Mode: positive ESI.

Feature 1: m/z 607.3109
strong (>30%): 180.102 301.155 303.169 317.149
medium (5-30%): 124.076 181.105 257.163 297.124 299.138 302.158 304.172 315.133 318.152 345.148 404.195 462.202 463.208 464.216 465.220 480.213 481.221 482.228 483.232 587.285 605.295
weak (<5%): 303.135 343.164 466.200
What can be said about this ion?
C33H43N4O7+; most likely C33H42N4O7 as [M+H]+. No structure assigned. Class: Tetrapyrroles and derivatives. It comes off at 290 s.
Annotated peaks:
483.232 C30H31N2O4+
481.221 C28H33O7+
464.216 C26H30N3O5+
463.208 C28H31O6+
404.195 C24H26N3O3+
301.155 C17H21N2O3+
297.124 C17H17N2O3+
180.102 C10H14NO2+
124.076 C7H10NO+

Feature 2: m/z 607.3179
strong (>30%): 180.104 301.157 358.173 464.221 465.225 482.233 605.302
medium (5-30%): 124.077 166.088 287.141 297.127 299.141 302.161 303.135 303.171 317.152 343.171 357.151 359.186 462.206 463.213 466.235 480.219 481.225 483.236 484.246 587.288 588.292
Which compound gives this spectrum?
C33H43N4O7+; most likely C33H42N4O7 as [M+H]+. No structure assigned. A better scan would help confirm this. It comes off at 285 s.
Annotated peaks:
481.225 C28H33O7+
465.225 C28H33O6+
463.213 C28H31O6+
357.151 C24H21O3+
343.171 C24H23O2+
303.171 C17H23N2O3+
297.127 C22H17O+
180.104 C10H14NO2+
166.088 C9H12NO2+
124.077 C7H10NO+

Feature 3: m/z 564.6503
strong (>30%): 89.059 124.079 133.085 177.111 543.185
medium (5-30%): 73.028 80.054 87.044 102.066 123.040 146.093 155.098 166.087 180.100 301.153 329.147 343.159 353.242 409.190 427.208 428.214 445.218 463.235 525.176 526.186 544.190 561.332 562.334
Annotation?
Low-mass fragments fit 89.059 C4H9O2+, 87.044 C4H7O2+, 73.028 C3H5O2+. It comes off at 295 s.

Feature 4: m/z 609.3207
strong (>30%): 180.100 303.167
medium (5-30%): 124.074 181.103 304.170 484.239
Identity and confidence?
C33H45N4O7+; most likely C33H44N4O7 as [M+H]+. No structure assigned. It comes off at 296 s.
Annotated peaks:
303.167 C12H23N4O5+
Candidates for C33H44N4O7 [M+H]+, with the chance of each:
30% CCC1=C(C)C(Cc2[nH]c(Cc3[nH]c(CC4NC(=O)C(C)=C4CCO)c(C)c3CCC(=O)O)c(CCC(=O)O)c2C)NC1=O
4% CC=C1C(=O)NC(Cc2[nH]c(Cc3[nH]c(=CC4NC(=O)C(C)C4CC)c(=CO)c3CCC(=O)O)c(CCC(=O)O)c2C)C1C
4% CCC1C(=O)NC(Cc2[nH]c(Cc3[nH]c(C=C4NC(=O)C(C)C4CC)c(C)c3CCC(=O)O)c(CCC(=O)O)c2C)C1=CO
62% other

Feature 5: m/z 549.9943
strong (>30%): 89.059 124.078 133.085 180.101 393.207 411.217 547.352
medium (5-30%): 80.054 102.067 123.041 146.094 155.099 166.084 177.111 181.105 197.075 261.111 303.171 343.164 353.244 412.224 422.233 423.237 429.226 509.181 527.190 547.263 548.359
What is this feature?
Low-mass fragments fit 89.059 C4H9O2+. It comes off at 294 s.

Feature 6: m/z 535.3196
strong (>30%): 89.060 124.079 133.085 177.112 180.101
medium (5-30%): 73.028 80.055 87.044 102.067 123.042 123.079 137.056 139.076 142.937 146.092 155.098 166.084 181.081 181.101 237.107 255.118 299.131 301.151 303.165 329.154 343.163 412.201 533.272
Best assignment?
Low-mass fragments fit 89.060 C4H9O2+, 87.044 C4H7O2+, 73.028 C3H5O2+. It comes off at 293 s.

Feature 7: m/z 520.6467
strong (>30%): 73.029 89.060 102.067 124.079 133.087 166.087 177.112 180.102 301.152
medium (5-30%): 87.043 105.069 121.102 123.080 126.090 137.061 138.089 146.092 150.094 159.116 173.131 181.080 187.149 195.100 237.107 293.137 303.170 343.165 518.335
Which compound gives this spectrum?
Low-mass fragments fit 121.102 C9H13+, 89.060 C4H9O2+, 87.043 C4H7O2+, 73.029 C3H5O2+. It comes off at 291 s.

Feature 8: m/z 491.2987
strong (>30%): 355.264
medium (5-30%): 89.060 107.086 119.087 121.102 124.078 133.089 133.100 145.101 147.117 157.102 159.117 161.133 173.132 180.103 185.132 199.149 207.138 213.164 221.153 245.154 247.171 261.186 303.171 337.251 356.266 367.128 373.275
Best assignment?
Ion formula probably C28H43O7+. It comes off at 288 s.
Annotated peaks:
373.275 C24H37O3+
355.264 C24H35O2+
337.251 C24H33O+
261.186 C17H25O2+
247.171 C16H23O2+
245.154 C16H21O2+
221.153 C14H21O2+
213.164 C16H21+
207.138 C13H19O2+
199.149 C15H19+
185.132 C14H17+
173.132 C13H17+
161.133 C12H17+
159.117 C12H15+
157.102 C12H13+
147.117 C11H15+
145.101 C11H13+
133.100 C10H13+
121.102 C9H13+
119.087 C9H11+
107.086 C8H11+
Candidates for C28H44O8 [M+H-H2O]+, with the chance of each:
24% CA Succinoyl AP1 5, CC(CCC(=O)O)C1CCC2C3C(O)CC4CC(OC(=O)CCC(=O)O)CCC4(C)C3CC(O)C12C
76% other

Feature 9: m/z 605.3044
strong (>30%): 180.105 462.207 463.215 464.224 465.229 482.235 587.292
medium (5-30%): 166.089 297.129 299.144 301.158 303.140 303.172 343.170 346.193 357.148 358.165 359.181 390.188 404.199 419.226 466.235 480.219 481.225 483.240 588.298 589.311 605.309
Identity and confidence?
Ion formula probably C33H41N4O7+. A better scan would help confirm this. It comes off at 283 s.
Annotated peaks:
587.292 C33H39N4O6+
482.235 C31H32NO4+
481.225 C28H33O7+
404.199 C24H26N3O3+
390.188 C21H28NO6+
359.181 C16H27N2O7+
346.193 C22H24N3O+
343.170 C24H23O2+
303.140 C21H19O2+
299.144 C22H19O+
297.129 C22H17O+

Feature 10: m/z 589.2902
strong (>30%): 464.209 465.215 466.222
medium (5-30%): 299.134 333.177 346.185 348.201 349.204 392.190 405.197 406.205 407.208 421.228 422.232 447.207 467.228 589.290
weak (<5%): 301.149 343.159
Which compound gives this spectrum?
Ranked ion formulas (unconfirmed): C34H41N2O7+ (100% of fragment height). It comes off at 307 s.

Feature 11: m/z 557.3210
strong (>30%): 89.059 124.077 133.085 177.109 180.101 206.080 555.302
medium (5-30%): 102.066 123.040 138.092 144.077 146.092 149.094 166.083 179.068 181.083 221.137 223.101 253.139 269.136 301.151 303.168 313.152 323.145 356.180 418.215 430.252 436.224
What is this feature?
Low-mass fragments fit 89.059 C4H9O2+. It comes off at 295 s.

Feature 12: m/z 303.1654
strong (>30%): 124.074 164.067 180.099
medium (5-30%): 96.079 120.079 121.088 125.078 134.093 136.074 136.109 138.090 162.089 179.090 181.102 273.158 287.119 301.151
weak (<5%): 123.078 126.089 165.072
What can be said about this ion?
Ion formula probably C12H23N4O5+. Possibly formed in the source. It comes off at 299 s.
Annotated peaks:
273.158 C11H21N4O4+
180.099 C5H14N3O4+
164.067 C4H10N3O4+
162.089 C5H12N3O3+
138.090 C8H12NO+
136.109 C4H14N3O2+
134.093 C4H12N3O2+
121.088 C5H13O3+

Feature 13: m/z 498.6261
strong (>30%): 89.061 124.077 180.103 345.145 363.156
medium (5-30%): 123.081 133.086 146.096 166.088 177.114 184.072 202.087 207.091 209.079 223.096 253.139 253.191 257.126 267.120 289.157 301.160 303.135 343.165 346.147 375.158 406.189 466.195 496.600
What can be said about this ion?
Low-mass fragments fit 89.061 C4H9O2+. It comes off at 288 s.

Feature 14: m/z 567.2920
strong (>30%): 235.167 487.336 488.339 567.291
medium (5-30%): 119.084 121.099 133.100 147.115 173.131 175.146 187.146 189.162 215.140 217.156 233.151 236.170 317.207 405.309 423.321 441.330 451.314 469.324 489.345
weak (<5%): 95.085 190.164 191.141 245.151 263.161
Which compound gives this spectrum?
Ion formula probably C28H48NaO8S+. A better scan would help confirm this. It comes off at 317 s.
Annotated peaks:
567.291 C28H48NaO8S+ (precursor)
487.336 C28H48NaO5+
469.324 C28H46NaO4+
441.330 C27H46NaO3+
423.321 C27H44NaO2+
317.207 C18H30NaO3+
263.161 C14H24NaO3+
245.151 C14H22NaO2+
233.151 C13H22NaO2+
217.156 C13H22NaO+
215.140 C13H20NaO+
191.141 C11H20NaO+

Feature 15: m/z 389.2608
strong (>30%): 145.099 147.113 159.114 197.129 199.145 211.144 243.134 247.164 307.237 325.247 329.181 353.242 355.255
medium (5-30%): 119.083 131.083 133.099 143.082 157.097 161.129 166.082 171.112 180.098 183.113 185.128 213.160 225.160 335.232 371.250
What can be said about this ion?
Neutral losses: H2O to 371.250, 2 H2O to 353.242, 3 H2O to 335.232, CH2O2 + H2O to 325.247. Ranked ion formulas (unconfirmed): C19H37N2O6+ (94% of fragment height). It comes off at 307 s.

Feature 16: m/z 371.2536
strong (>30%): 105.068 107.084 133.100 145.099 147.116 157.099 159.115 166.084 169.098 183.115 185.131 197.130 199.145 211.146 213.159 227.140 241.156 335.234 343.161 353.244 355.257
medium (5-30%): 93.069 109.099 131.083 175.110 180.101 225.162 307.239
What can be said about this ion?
The ion is C24H35O3+. A better scan would help confirm this. Much of the strong signal is not assigned to this ion. It comes off at 296 s.

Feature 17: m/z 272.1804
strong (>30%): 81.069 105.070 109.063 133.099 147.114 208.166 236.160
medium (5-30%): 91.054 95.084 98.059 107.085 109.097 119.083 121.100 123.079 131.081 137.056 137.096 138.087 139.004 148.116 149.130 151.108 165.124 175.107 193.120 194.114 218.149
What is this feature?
Neutral losses: 2 H2O to 236.160, 3 H2O to 218.149, CH2O2 + H2O to 208.166. It comes off at 306 s.

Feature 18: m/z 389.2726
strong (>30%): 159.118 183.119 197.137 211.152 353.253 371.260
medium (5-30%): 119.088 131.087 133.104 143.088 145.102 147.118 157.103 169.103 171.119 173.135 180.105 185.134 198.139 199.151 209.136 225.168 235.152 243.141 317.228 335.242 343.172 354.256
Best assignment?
The ion is C24H37O4+. A better scan would help confirm this. It comes off at 283 s.

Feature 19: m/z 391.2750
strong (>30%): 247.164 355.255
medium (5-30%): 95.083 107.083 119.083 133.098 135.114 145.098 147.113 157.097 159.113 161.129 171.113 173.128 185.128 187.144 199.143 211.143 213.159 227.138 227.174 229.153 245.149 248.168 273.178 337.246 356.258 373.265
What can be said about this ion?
Neutral losses: 2 H2O to 355.255, 3 H2O to 337.246. It comes off at 303 s.

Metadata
Organism or sample type: Homo sapiens
MS platform: maXis
Material: feces (swab extract)
Extract: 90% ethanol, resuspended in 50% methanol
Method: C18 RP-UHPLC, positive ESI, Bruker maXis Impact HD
Dataset: feeding study
